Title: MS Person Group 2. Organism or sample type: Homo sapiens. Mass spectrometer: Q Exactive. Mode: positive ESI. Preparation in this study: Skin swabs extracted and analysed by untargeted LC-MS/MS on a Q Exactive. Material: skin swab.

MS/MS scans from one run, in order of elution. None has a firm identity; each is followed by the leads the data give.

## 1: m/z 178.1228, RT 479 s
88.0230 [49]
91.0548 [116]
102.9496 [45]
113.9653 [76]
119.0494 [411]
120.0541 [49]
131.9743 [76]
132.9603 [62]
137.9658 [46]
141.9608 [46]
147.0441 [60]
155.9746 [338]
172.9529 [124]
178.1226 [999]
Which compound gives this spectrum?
Tentative composition C11H16NO+.

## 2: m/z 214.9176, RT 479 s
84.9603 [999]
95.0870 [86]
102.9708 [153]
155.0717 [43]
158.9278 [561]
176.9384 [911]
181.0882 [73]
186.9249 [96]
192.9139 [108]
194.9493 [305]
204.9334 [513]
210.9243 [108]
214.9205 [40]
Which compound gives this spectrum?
Likely inorganic or metal-containing ion.

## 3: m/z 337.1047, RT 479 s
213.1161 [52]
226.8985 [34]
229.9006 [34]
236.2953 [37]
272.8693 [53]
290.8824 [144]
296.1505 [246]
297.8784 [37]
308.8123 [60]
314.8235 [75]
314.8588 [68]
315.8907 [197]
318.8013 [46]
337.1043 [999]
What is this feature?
The ion is C18H18NaO5+. This ion alone may not settle the call.

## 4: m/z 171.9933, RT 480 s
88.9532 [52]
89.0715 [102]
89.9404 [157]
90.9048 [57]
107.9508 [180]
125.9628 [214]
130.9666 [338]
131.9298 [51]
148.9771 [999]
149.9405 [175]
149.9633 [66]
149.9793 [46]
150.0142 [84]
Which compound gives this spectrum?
Likely inorganic or metal-containing ion.

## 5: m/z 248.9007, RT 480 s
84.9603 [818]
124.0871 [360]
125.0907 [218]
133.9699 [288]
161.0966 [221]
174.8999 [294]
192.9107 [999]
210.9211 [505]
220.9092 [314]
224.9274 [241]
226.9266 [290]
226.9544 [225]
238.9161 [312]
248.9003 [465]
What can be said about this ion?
Likely inorganic or metal-containing ion.

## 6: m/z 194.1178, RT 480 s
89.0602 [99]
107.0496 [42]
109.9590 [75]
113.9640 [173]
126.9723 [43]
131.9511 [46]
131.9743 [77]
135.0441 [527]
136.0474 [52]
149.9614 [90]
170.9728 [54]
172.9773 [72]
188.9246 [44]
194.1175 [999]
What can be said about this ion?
Tentative composition C11H16NO2+. A better scan would help confirm this.
Ranked candidates for C11H16NO2 [M]+: 17% (4-carboxyphenyl)methyl-trimethylazanium, C[N+](C)(C)Cc1ccc(C(=O)O)cc1; 83% something else
Peak assignments: 194.1175 C11H16NO2+ precursor; 135.0441 C8H7O2+ (loss of C3H9N); 107.0496 C7H7O+ (loss of C4H9NO)

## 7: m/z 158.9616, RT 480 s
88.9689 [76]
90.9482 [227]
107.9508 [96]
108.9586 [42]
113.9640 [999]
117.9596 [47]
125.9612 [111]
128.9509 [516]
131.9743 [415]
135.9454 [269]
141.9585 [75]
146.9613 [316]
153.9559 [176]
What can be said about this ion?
Likely inorganic or metal-containing ion.

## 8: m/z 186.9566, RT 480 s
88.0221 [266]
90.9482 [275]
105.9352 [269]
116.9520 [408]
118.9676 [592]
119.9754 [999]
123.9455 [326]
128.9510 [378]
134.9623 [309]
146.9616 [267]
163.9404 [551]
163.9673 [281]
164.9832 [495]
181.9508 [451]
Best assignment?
Likely inorganic or metal-containing ion.

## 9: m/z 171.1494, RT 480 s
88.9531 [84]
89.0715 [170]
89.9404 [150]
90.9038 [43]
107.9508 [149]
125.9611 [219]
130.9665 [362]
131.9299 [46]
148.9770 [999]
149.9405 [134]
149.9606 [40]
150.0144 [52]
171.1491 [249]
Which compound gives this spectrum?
Tentative composition C9H19N2O+. This spectrum alone may not be enough to confirm it. Much of the strong signal is not assigned to this ion.

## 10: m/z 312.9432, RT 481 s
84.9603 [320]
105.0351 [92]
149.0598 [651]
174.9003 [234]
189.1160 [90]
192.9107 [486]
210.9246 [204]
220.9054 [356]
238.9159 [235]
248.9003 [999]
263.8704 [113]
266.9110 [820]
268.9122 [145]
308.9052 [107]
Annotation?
Likely inorganic or metal-containing ion.

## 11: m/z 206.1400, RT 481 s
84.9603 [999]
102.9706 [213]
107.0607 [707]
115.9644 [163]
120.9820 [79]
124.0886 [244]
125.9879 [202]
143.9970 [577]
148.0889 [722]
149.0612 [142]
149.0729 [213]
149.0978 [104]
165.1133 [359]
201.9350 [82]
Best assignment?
Tentative composition C10H16N5+. This spectrum alone may not be enough to confirm it. Much of the strong signal is not assigned to this ion.

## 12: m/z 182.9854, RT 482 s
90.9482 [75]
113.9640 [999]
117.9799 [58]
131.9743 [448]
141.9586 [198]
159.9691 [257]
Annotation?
Likely inorganic or metal-containing ion.

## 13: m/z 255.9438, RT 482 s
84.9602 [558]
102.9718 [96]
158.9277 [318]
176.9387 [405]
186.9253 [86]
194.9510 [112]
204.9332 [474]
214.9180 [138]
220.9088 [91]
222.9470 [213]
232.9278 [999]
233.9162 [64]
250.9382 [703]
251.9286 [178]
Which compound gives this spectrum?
Likely inorganic or metal-containing ion.

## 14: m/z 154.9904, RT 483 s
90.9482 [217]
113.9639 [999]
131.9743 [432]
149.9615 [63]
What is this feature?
Likely inorganic or metal-containing ion.

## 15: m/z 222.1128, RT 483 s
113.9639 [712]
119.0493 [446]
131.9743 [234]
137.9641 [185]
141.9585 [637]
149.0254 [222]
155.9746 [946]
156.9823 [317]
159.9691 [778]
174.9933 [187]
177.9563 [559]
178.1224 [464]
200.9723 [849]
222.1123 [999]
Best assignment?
Tentative composition C12H16NO3+. This spectrum alone may not be enough to confirm it. Much of the strong signal is not assigned to this ion.
